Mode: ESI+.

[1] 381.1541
strong (>30%): 203.1067 [C13H15O2+] 227.1066 [C15H15O2+] 231.1017 [C14H15O3+] 245.0812 [C14H13O4+] 245.1171 [C15H17O3+] 259.1331 [C16H19O3+] 273.1121 [C16H17O4+] 287.1277 [C17H19O4+] 291.1216 305.1009 305.1381 [C17H21O5+] 319.1170 319.1526 333.1333 [C18H21O6+] 347.1479 351.1049 351.1420 365.1587
ID: Ion C19H25O8+, likely [M+H]+ of C19H24O8; structure open. Confidence 0.84. It comes off at 6.3 min.

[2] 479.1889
strong (>30%): 461.1806 [C22H30NaO9+] 479.1899 [C22H32NaO10+ (precursor)]
medium (5-30%): 79.0549 [C6H7+] 93.0703 [C7H9+] 119.0859 [C9H11+] 220.9241 220.9404 323.1281 [C20H19O4+] 383.1482 387.1436 [C21H23O7+] 401.1229 401.1594 [C22H25O7+] 419.1709 [C22H27O8+] 429.1535 433.1860 443.1696 447.1638 [C21H28NaO9+] 461.2192
ID: Ion formula probably C22H32NaO10+. Confidence 0.58. It comes off at 6.3 min.

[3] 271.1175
strong (>30%): 115.0757 [C6H11O2+] 157.0496 [C7H9O4+]
medium (5-30%): 55.0550 [C4H7+] 73.0655 [C4H9O+] 123.0807 [C8H11O+] 175.1118 [C12H15O+] 193.1224 [C12H17O2+] 203.1067 221.1172 239.1277
weak (<5%): 111.0445 [C6H7O2+]
ID: Ion formula probably C13H19O6+. Confidence 0.87. It comes off at 6.4 min.

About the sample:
Species named by the depositors: Synechococcus and Environmental
MS platform: Q-Exactive HF
Preparation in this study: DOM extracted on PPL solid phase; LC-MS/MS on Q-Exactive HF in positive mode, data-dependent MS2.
Method: Q-Exactive HF, positive mode, MS2
Data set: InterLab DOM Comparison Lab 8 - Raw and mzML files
